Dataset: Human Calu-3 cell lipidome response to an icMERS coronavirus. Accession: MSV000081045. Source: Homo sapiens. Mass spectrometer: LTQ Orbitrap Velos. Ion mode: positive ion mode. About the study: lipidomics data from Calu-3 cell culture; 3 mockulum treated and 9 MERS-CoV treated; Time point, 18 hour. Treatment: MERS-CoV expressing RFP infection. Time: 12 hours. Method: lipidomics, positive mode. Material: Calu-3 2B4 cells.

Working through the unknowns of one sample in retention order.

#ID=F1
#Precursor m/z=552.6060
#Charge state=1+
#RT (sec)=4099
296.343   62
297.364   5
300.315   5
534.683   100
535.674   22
Ion formula probably C37H78NO+.

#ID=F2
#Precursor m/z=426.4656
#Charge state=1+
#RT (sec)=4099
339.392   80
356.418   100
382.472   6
Ion formula C28H60NO+; adduct and structure open. This scan alone may not settle the call. Some main peaks are unassigned, so the spectrum may be mixed.

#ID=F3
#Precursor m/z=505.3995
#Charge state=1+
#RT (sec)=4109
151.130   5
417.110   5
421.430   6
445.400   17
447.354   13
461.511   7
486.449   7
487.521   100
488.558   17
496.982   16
Ion formula probably C30H53N2O4+. This scan alone may not settle the call.

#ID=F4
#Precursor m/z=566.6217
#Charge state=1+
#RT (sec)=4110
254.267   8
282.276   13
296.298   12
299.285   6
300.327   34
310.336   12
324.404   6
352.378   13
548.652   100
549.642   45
Ion formula probably C38H80NO+.

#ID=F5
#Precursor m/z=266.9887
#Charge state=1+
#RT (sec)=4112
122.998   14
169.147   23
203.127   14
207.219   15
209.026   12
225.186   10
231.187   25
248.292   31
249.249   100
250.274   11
Likely inorganic or metal-containing ion. This scan alone may not settle the call. Confidence 0.78.

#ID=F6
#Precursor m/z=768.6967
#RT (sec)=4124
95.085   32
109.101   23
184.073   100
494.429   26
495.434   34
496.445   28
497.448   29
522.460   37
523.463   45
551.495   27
Fragments with one fitting formula: 109.101 C8H13+, 95.085 C7H11+. No formula scored well. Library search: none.

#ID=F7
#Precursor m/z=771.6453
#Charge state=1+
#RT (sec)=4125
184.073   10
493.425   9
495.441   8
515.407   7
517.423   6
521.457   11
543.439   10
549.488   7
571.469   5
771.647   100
No formula scored well. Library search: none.

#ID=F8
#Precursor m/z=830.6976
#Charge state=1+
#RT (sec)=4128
184.000   100 C3H7NO6P+
549.522   3
559.592   4
573.624   3
689.750   15
771.610   3
812.892   6
813.797   7
Ion formula probably C48H97NO7P+. This scan alone may not settle the call. Confidence 0.72.

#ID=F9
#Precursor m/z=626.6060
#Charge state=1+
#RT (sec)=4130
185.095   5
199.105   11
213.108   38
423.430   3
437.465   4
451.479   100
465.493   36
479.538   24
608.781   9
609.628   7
Ion formula probably C39H80NO4+. This scan alone may not settle the call.

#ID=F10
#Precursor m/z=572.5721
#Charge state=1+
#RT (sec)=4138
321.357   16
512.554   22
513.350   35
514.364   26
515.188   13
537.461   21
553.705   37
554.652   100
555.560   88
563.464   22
Ion formula probably C37H75NNaO+. This ion alone may not settle the call.

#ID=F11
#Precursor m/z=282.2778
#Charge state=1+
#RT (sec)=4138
95.085   7 C7H11+
97.101   13 C7H13+
111.117   9 C8H15+
114.091   10 C6H12NO+
128.107   8 C7H14NO+
135.117   11 C10H15+
149.133   10 C11H17+
247.242   34 C18H31+ loss of H2O + NH3
265.253   30 C18H33O+ loss of NH3
282.279   100 C18H36NO+ precursor
Tentatively the lipid FA 18:1 amide (C18H35NO, [M+H]+). Confidence 0.61.

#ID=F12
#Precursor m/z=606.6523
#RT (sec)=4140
95.085   2 C7H11+
97.101   2 C7H13+
109.101   2 C8H13+
284.295   29 C18H38NO+
298.311   2 C19H40NO+
300.326   5 C19H42NO+
326.342   2 C21H44NO+
340.358   25 C22H46NO+
356.389   7 C23H50NO+
606.655   100 C41H84NO+ precursor
Ion formula probably C41H84NO+. Confidence 0.67.
Candidates for C41H83NO [M+H]+, with the chance of each: CCCCCCCCCCCCCCCCCCCCCC(=O)NCCCCCCCCCCCCCCCCCCC (in silico) 7%; CCCCCCCCCCCCCCCCCCCCCCCNC(=O)CCCCCCCCCCCCCCCCC (in silico) 5%; other 88%

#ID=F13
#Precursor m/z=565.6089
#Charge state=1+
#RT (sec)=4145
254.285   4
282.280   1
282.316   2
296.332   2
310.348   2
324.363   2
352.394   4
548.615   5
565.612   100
Ion formula C38H78NO+; adduct and structure open. The selected precursor is its M+1 isotope peak. Confidence 0.94.

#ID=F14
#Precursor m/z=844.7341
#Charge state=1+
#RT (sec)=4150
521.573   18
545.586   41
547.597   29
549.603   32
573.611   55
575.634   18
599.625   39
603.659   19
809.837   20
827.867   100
Ion formula probably C53H98NO6+. This scan alone may not settle the call.

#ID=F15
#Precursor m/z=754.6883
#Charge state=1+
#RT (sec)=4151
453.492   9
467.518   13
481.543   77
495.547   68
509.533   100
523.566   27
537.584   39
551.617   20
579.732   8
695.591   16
Ion formula probably C46H92NO6+.
